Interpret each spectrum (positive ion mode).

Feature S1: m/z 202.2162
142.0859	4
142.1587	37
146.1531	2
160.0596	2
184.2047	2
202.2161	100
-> Ion formula probably C12H28NO+. The call may need more than this one scan. RT 296 s.
Peak assignments: 202.2161 = C12H28NO+ precursor; 184.2047 = C12H26N+ (H2O lost); 146.1531 = C8H20NO+ (C4H8 lost); 142.1587 = C9H20N+ (C3H8O lost)

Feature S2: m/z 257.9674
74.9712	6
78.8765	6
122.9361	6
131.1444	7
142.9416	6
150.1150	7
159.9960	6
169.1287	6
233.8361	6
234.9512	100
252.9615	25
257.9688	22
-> Reads as inorganic or metal-containing ion. RT 296 s.

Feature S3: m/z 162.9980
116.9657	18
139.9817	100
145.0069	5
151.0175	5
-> Reads as inorganic or metal-containing ion. RT 296 s.

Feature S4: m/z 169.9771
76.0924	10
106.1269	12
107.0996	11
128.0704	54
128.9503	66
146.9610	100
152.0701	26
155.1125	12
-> Reads as inorganic or metal-containing ion. RT 298 s.

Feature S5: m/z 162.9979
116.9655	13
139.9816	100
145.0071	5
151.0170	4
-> Reads as inorganic or metal-containing ion. RT 301 s.

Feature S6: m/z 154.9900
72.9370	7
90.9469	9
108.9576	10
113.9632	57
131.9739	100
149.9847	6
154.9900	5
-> Reads as inorganic or metal-containing ion. RT 303 s.

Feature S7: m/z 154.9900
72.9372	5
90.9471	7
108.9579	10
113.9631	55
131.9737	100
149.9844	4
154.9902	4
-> Reads as inorganic or metal-containing ion. RT 305 s.

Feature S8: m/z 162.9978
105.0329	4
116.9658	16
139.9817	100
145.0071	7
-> Reads as inorganic or metal-containing ion. RT 314 s.

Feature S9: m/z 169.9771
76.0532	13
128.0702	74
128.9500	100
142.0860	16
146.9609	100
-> Probably not a sample metabolite as such: iron adduct ion, FeC4H6N2O2+. This scan alone may not settle the call. RT 315 s.

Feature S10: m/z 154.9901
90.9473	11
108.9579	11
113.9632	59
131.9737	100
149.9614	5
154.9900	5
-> Reads as inorganic or metal-containing ion. RT 316 s.

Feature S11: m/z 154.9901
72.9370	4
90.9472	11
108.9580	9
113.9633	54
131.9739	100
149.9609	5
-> Reads as inorganic or metal-containing ion. RT 320 s.

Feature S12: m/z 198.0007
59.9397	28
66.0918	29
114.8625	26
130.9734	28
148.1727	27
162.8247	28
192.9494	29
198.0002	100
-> Reads as inorganic or metal-containing ion. RT 320 s.

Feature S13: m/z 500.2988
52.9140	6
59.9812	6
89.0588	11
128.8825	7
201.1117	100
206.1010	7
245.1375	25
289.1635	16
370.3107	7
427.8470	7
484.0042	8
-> Small ions: 89.0588 C4H9O2+. Tentative formulas, best first: C29H42NO6+, score 0.47; C22H47NO9P+, score 0.09. RT 321 s.

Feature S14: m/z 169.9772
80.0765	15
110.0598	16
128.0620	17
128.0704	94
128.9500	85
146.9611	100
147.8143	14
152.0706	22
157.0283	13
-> Probably not a sample metabolite as such: iron adduct ion, FeC4H6N2O2+. RT 330 s.

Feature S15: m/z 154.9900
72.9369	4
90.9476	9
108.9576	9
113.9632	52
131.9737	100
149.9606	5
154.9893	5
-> Reads as inorganic or metal-containing ion. RT 334 s.

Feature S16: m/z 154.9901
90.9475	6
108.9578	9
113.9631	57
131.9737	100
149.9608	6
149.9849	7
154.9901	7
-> Reads as inorganic or metal-containing ion. RT 346 s.

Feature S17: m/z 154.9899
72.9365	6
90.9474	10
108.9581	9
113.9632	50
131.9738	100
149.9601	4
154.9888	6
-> Reads as inorganic or metal-containing ion. RT 348 s.

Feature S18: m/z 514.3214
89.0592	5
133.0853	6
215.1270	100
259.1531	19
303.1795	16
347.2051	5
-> Ion C23H48NO11+, likely [M+NH4]+ of C23H44O11; structure open. RT 349 s.
Peak assignments: 259.1531 = C13H23O5+; 215.1270 = C11H19O4+; 133.0853 = C6H13O3+; 89.0592 = C4H9O2+
Structure candidates for C23H44O11 [M+NH4]+, most likely first: O=C(O)CCCCCCCC(=O)OCCOCCOCCOCCOCCOCCOCCO (in silico) (0.15); O=C(CCCCCCCC(=O)OCCOCCOCCOCCO)OCCOCCOCCO (in silico) (0.07); none of these (0.78)

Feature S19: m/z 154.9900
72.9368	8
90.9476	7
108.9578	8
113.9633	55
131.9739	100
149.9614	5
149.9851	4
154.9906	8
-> Reads as inorganic or metal-containing ion. RT 361 s.

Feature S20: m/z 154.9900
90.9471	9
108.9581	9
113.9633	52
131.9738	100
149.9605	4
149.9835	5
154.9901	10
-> Reads as inorganic or metal-containing ion. RT 363 s.

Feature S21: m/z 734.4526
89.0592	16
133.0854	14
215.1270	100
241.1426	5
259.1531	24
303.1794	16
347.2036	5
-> Ion C33H68NO16+, likely [M+NH4]+ of C33H64O16; structure open. RT 369 s.
Peak assignments: 347.2036 = C17H31O7+; 303.1794 = C15H27O6+; 259.1531 = C13H23O5+; 241.1426 = C13H21O4+; 215.1270 = C11H19O4+; 133.0854 = C6H13O3+; 89.0592 = C4H9O2+

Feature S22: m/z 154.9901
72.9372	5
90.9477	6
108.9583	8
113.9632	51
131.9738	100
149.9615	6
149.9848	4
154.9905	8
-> Reads as inorganic or metal-containing ion. RT 378 s.

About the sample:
Mass spectrometer: Q Exactive
Run details: run type: blank
Study: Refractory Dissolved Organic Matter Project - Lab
